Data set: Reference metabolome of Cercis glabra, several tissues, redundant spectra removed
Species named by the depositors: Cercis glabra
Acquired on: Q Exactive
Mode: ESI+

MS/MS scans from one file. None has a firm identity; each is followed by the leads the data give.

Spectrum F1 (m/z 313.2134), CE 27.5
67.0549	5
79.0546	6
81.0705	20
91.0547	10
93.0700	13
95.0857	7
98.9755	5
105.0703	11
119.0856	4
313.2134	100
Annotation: Ion formula probably C19H30NaO2+.
Ranked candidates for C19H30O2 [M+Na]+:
  Androsterone, CC12CCC3C(CCC4CC(O)CCC43C)C1CCC2=O 0.22
  Dihydrotestosterone, CC12CCC3C(CCC4CC(=O)CCC43C)C1CCC2O 0.06
  4-Androstenediol, CC12CCC(O)C=C1CCC1C2CCC2(C)C(O)CCC12 0.04
  none of these 0.68
Peaks:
  313.2134: C19H30NaO2+ (precursor)
  119.0856: C9H11+
  105.0703: C8H9+
  95.0857: C7H11+
  93.0700: C7H9+
  91.0547: C7H7+
  81.0705: C6H9+
  79.0546: C6H7+
  67.0549: C5H7+

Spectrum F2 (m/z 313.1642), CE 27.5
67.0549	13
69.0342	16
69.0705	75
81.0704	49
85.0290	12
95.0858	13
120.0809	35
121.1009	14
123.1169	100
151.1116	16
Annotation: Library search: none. Tentative formulas, best first: C16H25O6+ (90% of fragment height). If right, neutral C16H24O6, [M+H]+. Assuming C16H25O6+: fragments: 151.1116 C10H15O+, 123.1169 C9H15+, 121.1009 C9H13+, 95.0858 C7H11+, 85.0290 C4H5O2+, 81.0704 C6H9+, 69.0705 C5H9+, 69.0342 C4H5O+, 67.0549 C5H7+. Losses from the precursor: C6H10O5 to 151.1116.

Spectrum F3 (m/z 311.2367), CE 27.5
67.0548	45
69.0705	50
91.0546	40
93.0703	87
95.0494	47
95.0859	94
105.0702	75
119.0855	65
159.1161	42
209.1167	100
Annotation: Ion formula C22H31O+; adduct and structure open.
Ranked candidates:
  Desogestrel, C#CC1(O)CCC2C3CCC4=CCCCC4C3C(=C)CC21CC as [M+H]+ 0.07
  CC(C=CC=C(C)C1=CC2=C(C)CCCC2(C)CCC1)=CC=O as [M+H]+ 0.07
  CC(C=CC=C(C)C1=CC2=C(CCC1)CCCC2(C)C)=CC=O as [M+H]+ 0.06
  CC12Cc3cocc3CC1CCC1C2CCC2(C)C1CCC2(C)O as [M+H-H2O]+ 0.04
  none of these 0.76
Peaks:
  159.1161: C12H15+
  119.0855: C9H11+
  105.0702: C8H9+
  95.0859: C7H11+
  95.0494: C6H7O+
  93.0703: C7H9+
  91.0546: C7H7+
  69.0705: C5H9+
  67.0548: C5H7+
